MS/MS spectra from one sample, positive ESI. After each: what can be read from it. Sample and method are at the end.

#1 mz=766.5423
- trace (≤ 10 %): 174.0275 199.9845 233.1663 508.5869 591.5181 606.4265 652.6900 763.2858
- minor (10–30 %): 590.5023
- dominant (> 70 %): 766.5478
Tentative composition C41H77NNaO10+. This ion alone may not settle the call. Eluted at 711 s.
Assigned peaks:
766.5478 C41H77NNaO10+ (precursor)
591.5181 C34H71O7+

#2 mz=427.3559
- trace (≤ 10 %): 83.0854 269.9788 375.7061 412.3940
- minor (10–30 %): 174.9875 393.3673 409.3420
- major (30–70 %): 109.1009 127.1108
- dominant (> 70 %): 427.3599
Tentative composition C29H47O2+. Eluted at 685 s.

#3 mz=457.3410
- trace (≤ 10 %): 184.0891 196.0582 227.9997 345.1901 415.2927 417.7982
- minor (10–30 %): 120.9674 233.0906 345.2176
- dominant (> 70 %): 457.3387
[M+Na]+ of C24H51O4P; best candidate, uncertain: Tris(2-ethylhexyl)phosphate, CCCCC(CC)COP(=O)(OCC(CC)CCCC)OCC(CC)CCCC. Eluted at 740 s.

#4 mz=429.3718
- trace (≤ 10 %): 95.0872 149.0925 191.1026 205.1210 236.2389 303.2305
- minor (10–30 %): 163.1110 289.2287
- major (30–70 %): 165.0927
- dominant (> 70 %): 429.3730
Tentative composition C29H49O2+. Eluted at 754 s.

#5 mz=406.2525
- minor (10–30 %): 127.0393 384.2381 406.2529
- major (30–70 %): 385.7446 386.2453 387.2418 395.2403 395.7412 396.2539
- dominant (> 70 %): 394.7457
Losses from the precursor: HF to 386.2453. No confident formula. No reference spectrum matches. Eluted at 705 s.

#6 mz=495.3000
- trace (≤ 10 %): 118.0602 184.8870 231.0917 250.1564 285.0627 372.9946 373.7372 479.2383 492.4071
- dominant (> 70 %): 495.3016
Ion formula C29H45NaO3P+; adduct and structure open. This ion alone may not settle the call. Eluted at 688 s.

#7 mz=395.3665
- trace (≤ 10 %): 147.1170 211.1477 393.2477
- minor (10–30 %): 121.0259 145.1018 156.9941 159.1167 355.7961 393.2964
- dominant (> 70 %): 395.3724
Fragments with one fitting formula: 159.1167 C12H15+, 147.1170 C11H15+, 145.1018 C11H13+. No confident formula. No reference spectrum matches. Eluted at 680 s.

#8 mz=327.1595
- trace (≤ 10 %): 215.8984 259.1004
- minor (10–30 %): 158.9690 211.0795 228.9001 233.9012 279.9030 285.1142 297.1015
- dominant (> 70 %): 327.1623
Losses from the precursor: C3H6 to 285.1142. No confident formula. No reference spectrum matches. Eluted at 746 s.

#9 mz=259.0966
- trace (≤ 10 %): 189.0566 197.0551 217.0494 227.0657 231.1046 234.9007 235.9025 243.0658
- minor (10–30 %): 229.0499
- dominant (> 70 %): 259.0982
C15H15O4+; most likely C15H14O4 as [M+H]+. No structure assigned. Eluted at 717 s.

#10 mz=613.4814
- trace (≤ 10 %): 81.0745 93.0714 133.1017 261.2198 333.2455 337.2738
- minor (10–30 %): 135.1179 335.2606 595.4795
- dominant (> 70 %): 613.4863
C39H65O5+; most likely C39H64O5 as [M+H]+. No structure assigned. Eluted at 672 s.

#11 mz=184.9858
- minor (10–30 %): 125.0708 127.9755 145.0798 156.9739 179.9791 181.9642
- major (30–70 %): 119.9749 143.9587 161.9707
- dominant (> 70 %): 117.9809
Likely inorganic or metal-containing ion. Eluted at 696 s.

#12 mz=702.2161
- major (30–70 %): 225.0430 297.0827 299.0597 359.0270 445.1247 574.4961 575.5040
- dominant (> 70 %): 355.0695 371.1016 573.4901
Likely siloxane background ion. This scan alone may not settle the call. Eluted at 716 s.

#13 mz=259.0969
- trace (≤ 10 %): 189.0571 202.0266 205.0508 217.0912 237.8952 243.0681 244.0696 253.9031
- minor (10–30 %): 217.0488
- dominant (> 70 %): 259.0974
Ion formula C15H15O4+; adduct and structure open. Eluted at 749 s.

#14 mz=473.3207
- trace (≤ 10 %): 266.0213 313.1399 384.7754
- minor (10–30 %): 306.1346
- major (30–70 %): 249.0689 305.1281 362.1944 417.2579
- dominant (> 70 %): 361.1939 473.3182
C29H46O3P+; most likely C29H45O3P as [M+H]+. No structure assigned. Likely class: Benzene and substituted derivatives. This scan alone may not settle the call. Eluted at 688 s.
Candidates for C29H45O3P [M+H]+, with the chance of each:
CC(C)(C)c1ccc(OP(C)(=O)Oc2ccc(C(C)(C)C)cc2C(C)(C)C)c(C(C)(C)C)c1, p=0.22
bis(2,4-ditert-butylphenyl) methyl phosphite, COP(Oc1ccc(C(C)(C)C)cc1C(C)(C)C)Oc1ccc(C(C)(C)C)cc1C(C)(C)C, p=0.12
Cc1cc(C(C)(C)C)c(OP(O)Oc2ccc(C(C)(C)C)cc2C(C)(C)C)c(C(C)(C)C)c1, p=0.10
other, p=0.56
Assigned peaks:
473.3182 C29H46O3P+ (precursor)
417.2579 C25H38O3P+ (C4H8 lost)
361.1939 C21H30O3P+
305.1281 C17H22O3P+

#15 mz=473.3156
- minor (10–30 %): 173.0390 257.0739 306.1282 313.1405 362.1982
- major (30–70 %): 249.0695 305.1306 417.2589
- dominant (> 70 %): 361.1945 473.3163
C29H46O3P+; most likely C29H45O3P as [M+H]+. No structure assigned. Eluted at 689 s.
Candidates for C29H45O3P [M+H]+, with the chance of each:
CC(C)(C)c1ccc(OP(C)(=O)Oc2ccc(C(C)(C)C)cc2C(C)(C)C)c(C(C)(C)C)c1, p=0.25
bis(2,4-ditert-butylphenyl) methyl phosphite, COP(Oc1ccc(C(C)(C)C)cc1C(C)(C)C)Oc1ccc(C(C)(C)C)cc1C(C)(C)C, p=0.14
Cc1cc(C(C)(C)C)c(OP(O)Oc2ccc(C(C)(C)C)cc2C(C)(C)C)c(C(C)(C)C)c1, p=0.11
other, p=0.50
Assigned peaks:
473.3163 C29H46O3P+ (precursor)
361.1945 C21H30O3P+
305.1306 C17H22O3P+

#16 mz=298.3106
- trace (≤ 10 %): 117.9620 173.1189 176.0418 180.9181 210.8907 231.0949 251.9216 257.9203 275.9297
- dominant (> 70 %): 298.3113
Tentative composition C19H40NO+. Eluted at 703 s.

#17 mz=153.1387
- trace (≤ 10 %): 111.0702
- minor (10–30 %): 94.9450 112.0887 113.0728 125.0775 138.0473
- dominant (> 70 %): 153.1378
Tentative composition C9H17N2+. This scan alone may not settle the call. Eluted at 749 s.

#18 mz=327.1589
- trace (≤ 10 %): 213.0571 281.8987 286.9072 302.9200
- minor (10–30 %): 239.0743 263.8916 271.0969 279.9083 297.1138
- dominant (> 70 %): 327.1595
Tentative composition C20H23O4+. Eluted at 711 s.

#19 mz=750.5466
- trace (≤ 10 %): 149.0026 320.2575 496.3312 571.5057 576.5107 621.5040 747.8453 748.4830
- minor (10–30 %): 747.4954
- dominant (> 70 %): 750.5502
Tentative composition C41H77NNaO9+. This ion alone may not settle the call. Eluted at 722 s.

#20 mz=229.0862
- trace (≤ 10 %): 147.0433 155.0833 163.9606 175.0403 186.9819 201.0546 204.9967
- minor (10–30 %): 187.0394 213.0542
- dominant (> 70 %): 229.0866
Ion formula C14H13O3+; adduct and structure open. Eluted at 729 s.

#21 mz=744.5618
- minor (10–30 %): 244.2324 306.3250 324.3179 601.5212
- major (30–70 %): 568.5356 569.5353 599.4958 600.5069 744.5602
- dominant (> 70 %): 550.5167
Tentative composition C41H78NO10+. Eluted at 712 s.
Assigned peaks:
744.5602 C41H78NO10+ (precursor)
601.5212 C39H69O4+
550.5167 C35H68NO3+

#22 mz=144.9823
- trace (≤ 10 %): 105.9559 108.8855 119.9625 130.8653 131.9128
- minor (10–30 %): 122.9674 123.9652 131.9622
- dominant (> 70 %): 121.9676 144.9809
Likely inorganic or metal-containing ion. Eluted at 733 s.

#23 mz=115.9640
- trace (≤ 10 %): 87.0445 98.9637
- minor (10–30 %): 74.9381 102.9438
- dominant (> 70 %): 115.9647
Likely inorganic or metal-containing ion. This scan alone may not settle the call. Eluted at 718 s.

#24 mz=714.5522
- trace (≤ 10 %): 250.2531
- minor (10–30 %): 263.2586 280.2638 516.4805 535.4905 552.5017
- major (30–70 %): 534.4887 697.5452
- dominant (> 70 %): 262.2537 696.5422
A weak lead: HexCer 34:2;O3, C40H75NO9, [M+H]+. Eluted at 702 s.
Assigned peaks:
696.5422 C40H74NO8+ (H2O lost)
552.5017 C34H66NO4+
534.4887 C34H64NO3+
516.4805 C34H62NO2+
280.2638 C18H34NO+
262.2537 C18H32N+
250.2531 C17H32N+

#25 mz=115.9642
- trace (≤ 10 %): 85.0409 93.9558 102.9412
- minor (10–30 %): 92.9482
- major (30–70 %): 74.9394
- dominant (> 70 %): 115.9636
Likely inorganic or metal-containing ion. This scan alone may not settle the call. Eluted at 751 s.

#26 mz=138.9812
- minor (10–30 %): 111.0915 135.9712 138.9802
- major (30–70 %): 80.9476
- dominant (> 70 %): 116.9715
Likely inorganic or metal-containing ion. This scan alone may not settle the call. Eluted at 765 s.

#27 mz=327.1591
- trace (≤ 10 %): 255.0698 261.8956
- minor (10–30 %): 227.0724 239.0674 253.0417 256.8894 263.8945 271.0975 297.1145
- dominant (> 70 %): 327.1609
Tentative composition C20H23O4+. Eluted at 678 s.

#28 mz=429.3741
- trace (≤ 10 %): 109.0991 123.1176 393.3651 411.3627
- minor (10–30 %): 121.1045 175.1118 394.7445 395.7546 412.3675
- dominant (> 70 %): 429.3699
Tentative composition C29H49O2+. Eluted at 699 s.

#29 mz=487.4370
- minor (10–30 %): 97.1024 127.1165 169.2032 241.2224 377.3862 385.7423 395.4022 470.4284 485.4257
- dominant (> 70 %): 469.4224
Tentative composition C29H59O5+. Eluted at 680 s.

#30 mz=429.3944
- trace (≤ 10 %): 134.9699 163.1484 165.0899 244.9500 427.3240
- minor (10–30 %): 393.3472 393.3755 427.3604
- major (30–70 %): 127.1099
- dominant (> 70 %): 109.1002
Tentative composition C26H53O4+. Eluted at 686 s.
Assigned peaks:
393.3755 C26H49O2+ (2 H2O lost)
163.1484 C12H19+
109.1002 C8H13+

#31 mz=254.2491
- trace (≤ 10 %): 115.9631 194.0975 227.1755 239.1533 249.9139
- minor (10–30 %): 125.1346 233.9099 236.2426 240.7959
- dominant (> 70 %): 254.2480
Tentative composition C16H32NO+. This scan alone may not settle the call. Eluted at 768 s.

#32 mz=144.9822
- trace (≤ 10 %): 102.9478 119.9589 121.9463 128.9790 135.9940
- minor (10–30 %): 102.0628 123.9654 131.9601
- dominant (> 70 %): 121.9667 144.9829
Likely inorganic or metal-containing ion. Eluted at 708 s.

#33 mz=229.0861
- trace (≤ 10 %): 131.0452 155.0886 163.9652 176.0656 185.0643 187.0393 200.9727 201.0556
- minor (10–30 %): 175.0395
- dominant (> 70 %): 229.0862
Ion formula C14H13O3+; adduct and structure open. Eluted at 695 s.

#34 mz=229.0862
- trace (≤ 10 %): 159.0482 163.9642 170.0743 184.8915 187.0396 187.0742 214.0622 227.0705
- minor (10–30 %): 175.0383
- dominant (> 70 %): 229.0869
Ion formula C14H13O3+; adduct and structure open. Eluted at 762 s.

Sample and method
Organism: Citrus sinensis
Acquired on: maXis 4G
Preparation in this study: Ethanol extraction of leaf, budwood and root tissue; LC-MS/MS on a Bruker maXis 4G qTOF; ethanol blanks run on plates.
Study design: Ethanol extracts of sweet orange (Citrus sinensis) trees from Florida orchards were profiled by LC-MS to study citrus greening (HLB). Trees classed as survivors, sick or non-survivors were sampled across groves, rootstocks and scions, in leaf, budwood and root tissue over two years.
Genotype: rootstock Swingle
Extract: ethanol
Setting: orchard grove
Material: Roots
Disease rating: 4.5
Health: Sick
Strain: Valencia scion
Title: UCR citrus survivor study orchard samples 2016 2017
